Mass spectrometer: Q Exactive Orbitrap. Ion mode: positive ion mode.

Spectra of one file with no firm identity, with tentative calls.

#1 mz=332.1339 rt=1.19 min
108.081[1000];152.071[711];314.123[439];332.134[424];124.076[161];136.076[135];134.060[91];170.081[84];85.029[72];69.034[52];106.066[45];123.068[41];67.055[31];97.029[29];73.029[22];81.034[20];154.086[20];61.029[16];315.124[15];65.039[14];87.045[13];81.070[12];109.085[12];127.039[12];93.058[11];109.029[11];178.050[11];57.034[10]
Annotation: Tentatively Pyridoxine + O-Hex, Cc1ncc(COC2OC(CO)C(O)C(O)C2O)c(CO)c1O or a related isomer (C14H21NO8, [M+H]+). Likely class: Pyridines and derivatives.
Candidates for C14H21NO8 [M+H]+, with the chance of each: Pyridoxine + O-Hex, Cc1ncc(COC2OC(CO)C(O)C(O)C2O)c(CO)c1O, p=0.24 | Cc1ncc(COCC2OC(O)C(O)C(O)C2O)c(CO)c1O, p=0.06 | Cc1ncc(COC2(CO)OC(CO)C(O)C2O)c(CO)c1O, p=0.04 | other, p=0.66
Annotated peaks: m/z 69.034 C4H5O+ | m/z 85.029 C4H5O2+ | m/z 106.066 C7H8N+ | m/z 108.081 C7H10N+ | m/z 124.076 C7H10NO+ | m/z 134.060 C8H8NO+ | m/z 136.076 C8H10NO+ | m/z 152.071 C8H10NO2+ | m/z 170.081 C8H12NO3+ | m/z 332.134 C14H22NO8+ precursor

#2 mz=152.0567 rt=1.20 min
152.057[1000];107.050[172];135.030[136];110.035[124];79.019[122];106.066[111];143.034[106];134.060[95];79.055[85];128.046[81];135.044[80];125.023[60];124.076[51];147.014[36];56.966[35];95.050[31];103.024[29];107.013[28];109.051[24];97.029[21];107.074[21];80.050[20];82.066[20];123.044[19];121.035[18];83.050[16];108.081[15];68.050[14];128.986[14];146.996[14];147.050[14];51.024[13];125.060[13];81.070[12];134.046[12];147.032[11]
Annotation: Best ion formula, uncertain: C5H6N5O+.

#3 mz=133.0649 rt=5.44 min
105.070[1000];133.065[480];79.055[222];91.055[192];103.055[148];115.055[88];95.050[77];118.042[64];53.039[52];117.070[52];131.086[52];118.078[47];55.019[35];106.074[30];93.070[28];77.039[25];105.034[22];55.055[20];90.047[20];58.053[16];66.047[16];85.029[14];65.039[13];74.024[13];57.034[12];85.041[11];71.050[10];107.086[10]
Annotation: Likely formula C9H8O ([M+H]+, ion C9H9O+).
Candidates for C9H8O [M+H]+, with the chance of each: 6-methyl-1-benzofuran, Cc1ccc2ccoc2c1, p=0.04 | 4-Methylbenzofuran, Cc1cccc2occc12, p=0.03 | 5-methyl-1-benzofuran, Cc1ccc2occc2c1, p=0.03 | other, p=0.90
Annotated peaks: m/z 53.039 C4H5+ | m/z 79.055 C6H7+ | m/z 91.055 C7H7+ | m/z 95.050 C6H7O+ | m/z 103.055 C8H7+ | m/z 105.070 C8H9+ | m/z 115.055 C9H7+ | m/z 133.065 C9H9O+ precursor

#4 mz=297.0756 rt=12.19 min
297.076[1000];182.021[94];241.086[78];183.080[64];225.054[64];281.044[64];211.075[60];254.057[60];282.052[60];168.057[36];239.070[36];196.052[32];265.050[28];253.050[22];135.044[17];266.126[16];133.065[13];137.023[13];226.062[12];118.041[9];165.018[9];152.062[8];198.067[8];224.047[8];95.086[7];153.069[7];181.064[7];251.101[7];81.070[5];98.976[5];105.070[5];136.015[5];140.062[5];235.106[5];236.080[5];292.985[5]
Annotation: Likely formula C17H12O5 ([M+H]+, ion C17H13O5+).
